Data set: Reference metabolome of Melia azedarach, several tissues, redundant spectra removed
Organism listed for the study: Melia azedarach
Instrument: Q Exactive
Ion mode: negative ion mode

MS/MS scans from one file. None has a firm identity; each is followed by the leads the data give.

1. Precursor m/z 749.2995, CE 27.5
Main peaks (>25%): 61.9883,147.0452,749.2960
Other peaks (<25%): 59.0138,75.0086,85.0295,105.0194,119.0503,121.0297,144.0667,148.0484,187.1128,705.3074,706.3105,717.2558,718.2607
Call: Fragments with one fitting formula: 105.0194 C3H5O4-, 85.0295 C4H5O2-. No formula scored well. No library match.

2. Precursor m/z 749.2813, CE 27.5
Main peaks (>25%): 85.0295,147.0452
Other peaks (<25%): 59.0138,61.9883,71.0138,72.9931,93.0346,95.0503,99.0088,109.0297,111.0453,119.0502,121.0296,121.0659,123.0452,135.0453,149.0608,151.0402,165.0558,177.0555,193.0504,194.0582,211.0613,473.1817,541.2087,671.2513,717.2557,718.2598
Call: Precursor loses CH4O to 717.2557. Fragments with one fitting formula: 111.0453 C6H7O2-, 99.0088 C4H3O3-, 85.0295 C4H5O2-, 71.0138 C3H3O2-. No formula scored well. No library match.

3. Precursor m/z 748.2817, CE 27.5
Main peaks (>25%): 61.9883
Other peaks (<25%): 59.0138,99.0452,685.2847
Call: Tentative formulas, best first: C36H46NO16- (93% of fragment height). Under C36H46NO16-: assigned ions: 99.0452 C5H7O2-, 59.0138 C2H3O2-. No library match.

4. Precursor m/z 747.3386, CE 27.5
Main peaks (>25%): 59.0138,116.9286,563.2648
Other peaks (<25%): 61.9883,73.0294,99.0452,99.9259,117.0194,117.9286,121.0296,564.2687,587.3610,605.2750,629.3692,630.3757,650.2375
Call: Best ion formula, uncertain: C42H51O12-.
Peaks: 59.0138 C2H3O2-; 73.0294 C3H5O2-; 99.0452 C5H7O2-; 117.0194 C4H5O4-; 121.0296 C7H5O2-; 563.2648 C33H39O8-

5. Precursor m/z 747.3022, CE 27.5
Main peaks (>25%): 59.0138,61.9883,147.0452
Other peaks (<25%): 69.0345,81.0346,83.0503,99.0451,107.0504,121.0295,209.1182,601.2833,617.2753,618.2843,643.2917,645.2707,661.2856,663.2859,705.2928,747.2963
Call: Best ion formula, uncertain: C41H47O13-.
Peaks: 59.0138 C2H3O2-; 99.0451 C5H7O2-; 121.0295 C7H5O2-; 147.0452 C9H7O2-; 209.1182 C12H17O3-; 617.2753 C36H41O9-; 643.2917 C38H43O9-; 645.2707 C37H41O10-; 705.2928 C39H45O12-; 747.2963 C41H47O13- precursor

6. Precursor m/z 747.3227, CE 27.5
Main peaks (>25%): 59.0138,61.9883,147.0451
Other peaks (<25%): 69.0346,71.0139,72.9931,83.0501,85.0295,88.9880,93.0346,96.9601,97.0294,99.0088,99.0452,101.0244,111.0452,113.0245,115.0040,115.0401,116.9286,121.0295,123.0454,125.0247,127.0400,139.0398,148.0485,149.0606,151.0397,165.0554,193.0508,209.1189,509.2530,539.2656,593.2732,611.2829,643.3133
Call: Fragments with one fitting formula: 115.0401 C5H7O3-, 111.0452 C6H7O2-, 99.0452 C5H7O2-, 99.0088 C4H3O3-, 97.0294 C5H5O2-, 85.0295 C4H5O2-, 72.9931 C2HO3-, 71.0139 C3H3O2-, 59.0138 C2H3O2-. No formula scored well. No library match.

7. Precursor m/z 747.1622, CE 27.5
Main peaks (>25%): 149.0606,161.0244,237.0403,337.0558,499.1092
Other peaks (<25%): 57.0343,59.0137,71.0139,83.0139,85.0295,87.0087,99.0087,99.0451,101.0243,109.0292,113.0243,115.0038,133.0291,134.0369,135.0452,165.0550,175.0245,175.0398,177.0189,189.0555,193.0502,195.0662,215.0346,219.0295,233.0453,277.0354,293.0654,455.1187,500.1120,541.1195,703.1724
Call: Best ion formula, uncertain: C30H35O22-.
Peaks: 57.0343 C3H5O-; 59.0137 C2H3O2-; 71.0139 C3H3O2-; 83.0139 C4H3O2-; 85.0295 C4H5O2-; 87.0087 C3H3O3-; 99.0087 C4H3O3-; 99.0451 C5H7O2-; 101.0243 C4H5O3-; 109.0292 C6H5O2-; 113.0243 C5H5O3-; 115.0038 C4H3O4-; 133.0291 C8H5O2-; 135.0452 C8H7O2-; 149.0606 C9H9O2-; 161.0244 C9H5O3-; 175.0245 C6H7O6-; 175.0398 C10H7O3-; 177.0189 C9H5O4-; 189.0555 C11H9O3-; 193.0502 C10H9O4-; 195.0662 C10H11O4-; 233.0453 C12H9O5-; 237.0403 C11H9O6-; 277.0354 C13H9O7-; 499.1092 C21H23O14-; 703.1724 C29H35O20-

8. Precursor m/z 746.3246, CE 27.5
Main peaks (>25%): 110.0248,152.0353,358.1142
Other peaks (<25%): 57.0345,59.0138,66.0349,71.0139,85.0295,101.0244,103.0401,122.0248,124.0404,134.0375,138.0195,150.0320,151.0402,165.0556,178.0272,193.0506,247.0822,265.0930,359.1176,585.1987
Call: Tentative formulas, best first: C34H52NO17- (92% of fragment height). Under C34H52NO17-: main product ions: 358.1142 C15H20NO9-, 265.0930 C10H17O8-, 193.0506 C10H9O4-, 152.0353 C7H6NO3-, 124.0404 C6H6NO2-, 110.0248 C5H4NO2-, 103.0401 C4H7O3-, 85.0295 C4H5O2-, 66.0349 C4H4N-, 59.0138 C2H3O2-. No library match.

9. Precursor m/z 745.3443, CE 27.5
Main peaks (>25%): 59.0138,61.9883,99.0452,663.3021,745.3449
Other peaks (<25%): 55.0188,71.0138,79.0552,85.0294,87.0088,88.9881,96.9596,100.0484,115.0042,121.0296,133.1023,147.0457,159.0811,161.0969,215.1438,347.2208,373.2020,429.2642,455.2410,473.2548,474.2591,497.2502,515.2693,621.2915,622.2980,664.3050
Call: Best ion formula, uncertain: C39H53O14-.
Peaks: 59.0138 C2H3O2-; 79.0552 C6H7-; 87.0088 C3H3O3-; 99.0452 C5H7O2-; 115.0042 C4H3O4-; 121.0296 C7H5O2-; 147.0457 C9H7O2-; 215.1438 C15H19O-; 373.2020 C22H29O5-; 473.2548 C27H37O7-; 621.2915 C32H45O12-; 663.3021 C34H47O13-; 745.3449 C39H53O14- precursor

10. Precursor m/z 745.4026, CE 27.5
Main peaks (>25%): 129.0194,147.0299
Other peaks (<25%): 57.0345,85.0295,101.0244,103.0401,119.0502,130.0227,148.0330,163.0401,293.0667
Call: Tentative formulas, best first: C37H61O15- (93% of fragment height). Under C37H61O15-: fragments: 293.0667 C14H13O7-, 163.0401 C9H7O3-, 147.0299 C5H7O5-, 129.0194 C5H5O4-, 119.0502 C8H7O-, 103.0401 C4H7O3-, 101.0244 C4H5O3-, 85.0295 C4H5O2-. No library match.

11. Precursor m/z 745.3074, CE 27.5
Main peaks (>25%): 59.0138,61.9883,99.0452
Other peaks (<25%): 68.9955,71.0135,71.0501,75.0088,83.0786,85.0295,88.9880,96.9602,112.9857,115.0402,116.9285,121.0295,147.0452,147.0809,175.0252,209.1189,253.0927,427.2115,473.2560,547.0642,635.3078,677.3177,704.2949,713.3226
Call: Fragments with one fitting formula: 115.0402 C5H7O3-, 99.0452 C5H7O2-, 85.0295 C4H5O2-, 71.0501 C4H7O-, 59.0138 C2H3O2-. No formula scored well. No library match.

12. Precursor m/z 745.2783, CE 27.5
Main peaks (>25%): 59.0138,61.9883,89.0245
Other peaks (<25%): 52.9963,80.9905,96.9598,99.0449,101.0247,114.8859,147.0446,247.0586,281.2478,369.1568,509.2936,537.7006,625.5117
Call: Fragments with one fitting formula: 101.0247 C4H5O3-, 89.0245 C3H5O3-, 59.0138 C2H3O2-. Possible markers: 89.0245 (lactate). No formula scored well. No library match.

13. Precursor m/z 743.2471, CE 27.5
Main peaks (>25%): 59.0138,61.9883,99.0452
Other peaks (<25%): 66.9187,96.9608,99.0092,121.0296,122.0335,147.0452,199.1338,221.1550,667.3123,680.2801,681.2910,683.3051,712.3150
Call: Fragments with one fitting formula: 99.0452 C5H7O2-, 59.0138 C2H3O2-. Tentative formulas, best first: C39H39N2O13- (65% of fragment height). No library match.

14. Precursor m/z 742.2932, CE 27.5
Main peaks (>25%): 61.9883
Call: Best ion formula, uncertain: C41H46Cl2N5O4-.

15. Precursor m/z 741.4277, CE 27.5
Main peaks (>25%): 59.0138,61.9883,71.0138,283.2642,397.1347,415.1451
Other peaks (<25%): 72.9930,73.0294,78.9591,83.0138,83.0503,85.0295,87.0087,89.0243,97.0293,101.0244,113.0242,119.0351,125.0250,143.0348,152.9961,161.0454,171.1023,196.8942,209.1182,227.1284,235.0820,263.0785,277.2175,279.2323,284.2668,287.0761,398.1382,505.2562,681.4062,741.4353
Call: Fragments with one fitting formula: 125.0250 C6H5O3-, 113.0242 C5H5O3-, 101.0244 C4H5O3-, 89.0243 C3H5O3-, 87.0087 C3H3O3-, 85.0295 C4H5O2-, 71.0138 C3H3O2-, 59.0138 C2H3O2-. Possible markers: 89.0243 (lactate). No formula scored well. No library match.

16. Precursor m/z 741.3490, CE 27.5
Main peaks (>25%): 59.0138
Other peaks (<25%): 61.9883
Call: Best ion formula, uncertain: C40H53O13-.
Peaks: 59.0138 C2H3O2-
